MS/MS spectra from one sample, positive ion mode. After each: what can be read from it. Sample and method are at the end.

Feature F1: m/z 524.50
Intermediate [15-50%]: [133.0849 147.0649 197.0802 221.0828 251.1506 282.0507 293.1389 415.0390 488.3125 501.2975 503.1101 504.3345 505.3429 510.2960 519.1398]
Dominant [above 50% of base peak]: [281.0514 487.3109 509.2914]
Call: Reads as siloxane background ion. This scan alone may not settle the call. Estimated probability 0.93. RT = 9.4 min

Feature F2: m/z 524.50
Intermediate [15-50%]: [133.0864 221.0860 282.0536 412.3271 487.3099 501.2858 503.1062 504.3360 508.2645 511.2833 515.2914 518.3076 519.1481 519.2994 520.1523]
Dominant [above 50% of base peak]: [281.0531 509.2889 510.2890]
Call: Reads as siloxane background ion. This scan alone may not settle the call. Estimated probability 0.93. RT = 9.4 min

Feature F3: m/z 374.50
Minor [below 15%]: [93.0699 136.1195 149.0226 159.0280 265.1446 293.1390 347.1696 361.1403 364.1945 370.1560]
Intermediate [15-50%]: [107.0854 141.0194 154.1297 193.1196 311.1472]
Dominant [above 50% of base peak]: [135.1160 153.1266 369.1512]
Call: Reads as siloxane background ion. This scan alone may not settle the call. Estimated probability 0.93. RT = 9.4 min

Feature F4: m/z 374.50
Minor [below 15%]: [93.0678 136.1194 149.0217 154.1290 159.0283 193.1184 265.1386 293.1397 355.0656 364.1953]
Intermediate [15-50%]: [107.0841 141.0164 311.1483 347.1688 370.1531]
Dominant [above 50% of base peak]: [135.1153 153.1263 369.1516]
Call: Reads as siloxane background ion. This scan alone may not settle the call. Estimated probability 0.93. RT = 9.4 min

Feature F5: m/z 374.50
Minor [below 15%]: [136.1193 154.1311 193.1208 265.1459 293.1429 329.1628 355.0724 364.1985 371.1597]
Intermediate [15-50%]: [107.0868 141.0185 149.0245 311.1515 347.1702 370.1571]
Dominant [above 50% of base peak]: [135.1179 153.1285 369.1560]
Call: Reads as siloxane background ion. This scan alone may not settle the call. Estimated probability 0.93. RT = 9.4 min

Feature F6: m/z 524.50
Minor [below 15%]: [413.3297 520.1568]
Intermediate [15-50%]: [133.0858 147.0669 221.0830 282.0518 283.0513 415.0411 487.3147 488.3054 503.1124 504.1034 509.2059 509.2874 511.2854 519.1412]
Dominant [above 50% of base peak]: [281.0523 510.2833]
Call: Reads as siloxane background ion. This scan alone may not settle the call. Estimated probability 0.93. RT = 9.4 min

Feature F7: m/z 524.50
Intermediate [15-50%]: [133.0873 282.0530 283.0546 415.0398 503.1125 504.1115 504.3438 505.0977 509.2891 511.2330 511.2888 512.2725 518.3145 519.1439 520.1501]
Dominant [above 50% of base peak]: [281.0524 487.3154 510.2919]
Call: Reads as siloxane background ion. This scan alone may not settle the call. Estimated probability 0.93. RT = 9.4 min

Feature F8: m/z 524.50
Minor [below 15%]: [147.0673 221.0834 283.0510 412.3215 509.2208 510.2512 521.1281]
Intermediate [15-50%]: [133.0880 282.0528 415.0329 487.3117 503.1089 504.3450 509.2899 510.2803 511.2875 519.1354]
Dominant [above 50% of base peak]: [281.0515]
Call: Reads as siloxane background ion. This scan alone may not settle the call. Estimated probability 0.93. RT = 9.5 min

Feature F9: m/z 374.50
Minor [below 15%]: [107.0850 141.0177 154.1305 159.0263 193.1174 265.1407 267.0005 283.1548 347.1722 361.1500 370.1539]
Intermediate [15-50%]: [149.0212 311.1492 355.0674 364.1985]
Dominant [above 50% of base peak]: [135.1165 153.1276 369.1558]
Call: Reads as siloxane background ion. This scan alone may not settle the call. Estimated probability 0.93. RT = 9.5 min

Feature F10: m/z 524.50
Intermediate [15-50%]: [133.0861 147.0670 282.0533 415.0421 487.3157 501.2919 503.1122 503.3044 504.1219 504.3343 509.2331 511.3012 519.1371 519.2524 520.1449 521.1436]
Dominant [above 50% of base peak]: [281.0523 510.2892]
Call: Reads as siloxane background ion. This scan alone may not settle the call. Estimated probability 0.93. RT = 9.4 min

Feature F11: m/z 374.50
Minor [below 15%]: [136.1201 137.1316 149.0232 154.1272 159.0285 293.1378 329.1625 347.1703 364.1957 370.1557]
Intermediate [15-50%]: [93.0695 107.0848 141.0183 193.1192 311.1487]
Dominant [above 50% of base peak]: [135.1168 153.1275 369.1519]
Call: Reads as siloxane background ion. This scan alone may not settle the call. Estimated probability 0.93. RT = 9.4 min

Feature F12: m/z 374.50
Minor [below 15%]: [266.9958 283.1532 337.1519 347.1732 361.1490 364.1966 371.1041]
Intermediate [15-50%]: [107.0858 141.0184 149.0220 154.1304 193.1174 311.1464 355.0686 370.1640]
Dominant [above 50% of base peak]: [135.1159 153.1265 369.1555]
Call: Reads as siloxane background ion. This scan alone may not settle the call. Estimated probability 0.93. RT = 9.5 min

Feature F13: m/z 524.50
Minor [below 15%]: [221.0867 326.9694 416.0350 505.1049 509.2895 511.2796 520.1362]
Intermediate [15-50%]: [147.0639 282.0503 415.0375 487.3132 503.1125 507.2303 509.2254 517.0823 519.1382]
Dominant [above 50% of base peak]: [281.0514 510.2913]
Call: Reads as siloxane background ion. This scan alone may not settle the call. Estimated probability 0.93. RT = 9.5 min

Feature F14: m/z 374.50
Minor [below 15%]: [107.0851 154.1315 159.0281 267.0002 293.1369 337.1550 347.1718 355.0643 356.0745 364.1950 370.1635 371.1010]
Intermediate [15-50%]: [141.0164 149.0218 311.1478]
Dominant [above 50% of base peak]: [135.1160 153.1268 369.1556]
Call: Reads as siloxane background ion. This scan alone may not settle the call. Estimated probability 0.93. RT = 9.5 min

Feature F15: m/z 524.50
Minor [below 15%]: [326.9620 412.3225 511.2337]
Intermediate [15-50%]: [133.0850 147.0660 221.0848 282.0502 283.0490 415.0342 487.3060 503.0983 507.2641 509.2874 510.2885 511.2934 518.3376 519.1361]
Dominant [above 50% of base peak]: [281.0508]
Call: Reads as siloxane background ion. This scan alone may not settle the call. Estimated probability 0.93. RT = 9.5 min

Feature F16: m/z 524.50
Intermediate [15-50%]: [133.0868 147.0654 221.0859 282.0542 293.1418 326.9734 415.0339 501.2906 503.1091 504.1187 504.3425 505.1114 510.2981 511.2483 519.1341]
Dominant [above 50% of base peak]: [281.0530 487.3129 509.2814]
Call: Reads as siloxane background ion. This scan alone may not settle the call. Estimated probability 0.93. RT = 9.4 min

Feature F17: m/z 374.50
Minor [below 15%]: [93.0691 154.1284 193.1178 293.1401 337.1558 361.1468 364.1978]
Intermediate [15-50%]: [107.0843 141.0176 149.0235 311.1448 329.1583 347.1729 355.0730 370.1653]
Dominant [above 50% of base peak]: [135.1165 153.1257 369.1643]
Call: Reads as siloxane background ion. This scan alone may not settle the call. Estimated probability 0.93. RT = 9.5 min

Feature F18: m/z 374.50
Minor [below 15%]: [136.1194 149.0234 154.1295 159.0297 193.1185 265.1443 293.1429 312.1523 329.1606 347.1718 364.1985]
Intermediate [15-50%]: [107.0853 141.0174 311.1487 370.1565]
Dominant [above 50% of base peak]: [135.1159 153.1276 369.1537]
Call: Reads as siloxane background ion. This scan alone may not settle the call. Estimated probability 0.93. RT = 9.4 min

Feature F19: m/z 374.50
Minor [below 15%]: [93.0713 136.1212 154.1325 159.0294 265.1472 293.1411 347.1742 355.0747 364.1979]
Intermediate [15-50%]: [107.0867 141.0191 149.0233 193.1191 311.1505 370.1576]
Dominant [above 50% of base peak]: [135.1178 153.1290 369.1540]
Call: Reads as siloxane background ion. This scan alone may not settle the call. Estimated probability 0.93. RT = 9.4 min

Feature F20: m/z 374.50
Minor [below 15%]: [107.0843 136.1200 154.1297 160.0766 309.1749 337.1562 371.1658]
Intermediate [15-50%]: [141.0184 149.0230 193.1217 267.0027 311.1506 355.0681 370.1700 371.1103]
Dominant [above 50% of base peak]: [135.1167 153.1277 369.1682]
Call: Reads as siloxane background ion. This scan alone may not settle the call. Estimated probability 0.93. RT = 9.5 min

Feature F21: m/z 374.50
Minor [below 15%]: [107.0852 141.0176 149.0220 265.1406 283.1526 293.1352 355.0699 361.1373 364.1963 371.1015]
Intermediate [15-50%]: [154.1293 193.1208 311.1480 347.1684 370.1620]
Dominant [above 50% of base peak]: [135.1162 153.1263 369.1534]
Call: Reads as siloxane background ion. This scan alone may not settle the call. Estimated probability 0.93. RT = 9.4 min

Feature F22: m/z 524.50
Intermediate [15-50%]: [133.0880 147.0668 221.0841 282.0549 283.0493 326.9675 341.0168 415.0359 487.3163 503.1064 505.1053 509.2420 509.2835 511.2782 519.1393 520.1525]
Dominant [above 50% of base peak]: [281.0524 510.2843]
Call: Reads as siloxane background ion. This scan alone may not settle the call. Estimated probability 0.93. RT = 9.4 min

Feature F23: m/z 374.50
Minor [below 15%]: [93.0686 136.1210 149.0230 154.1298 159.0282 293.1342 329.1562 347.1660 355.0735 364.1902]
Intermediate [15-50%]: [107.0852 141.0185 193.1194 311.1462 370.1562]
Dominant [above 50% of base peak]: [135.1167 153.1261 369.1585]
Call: Reads as siloxane background ion. This scan alone may not settle the call. Estimated probability 0.93. RT = 9.4 min

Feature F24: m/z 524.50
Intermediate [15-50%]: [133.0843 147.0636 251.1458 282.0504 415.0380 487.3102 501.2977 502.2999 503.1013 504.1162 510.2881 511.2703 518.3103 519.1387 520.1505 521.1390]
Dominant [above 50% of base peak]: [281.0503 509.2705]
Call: Reads as siloxane background ion. This scan alone may not settle the call. Estimated probability 0.93. RT = 9.5 min

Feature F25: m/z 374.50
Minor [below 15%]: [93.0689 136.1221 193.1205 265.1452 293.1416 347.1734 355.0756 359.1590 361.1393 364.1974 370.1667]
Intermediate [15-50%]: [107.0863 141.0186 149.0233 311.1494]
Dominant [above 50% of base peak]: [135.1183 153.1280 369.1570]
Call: Reads as siloxane background ion. This scan alone may not settle the call. Estimated probability 0.93. RT = 9.4 min

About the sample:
Organism or sample type: Homo sapiens
Instrument: TripleTOF 5600+
Material: serum
Clinical group: NASH without carcinoma
Method: SWATH positive mode
Study: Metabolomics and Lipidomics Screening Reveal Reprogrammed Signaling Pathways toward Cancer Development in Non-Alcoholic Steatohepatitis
Tags: NASH, HCC, Cancer, Metabolomics
MassIVE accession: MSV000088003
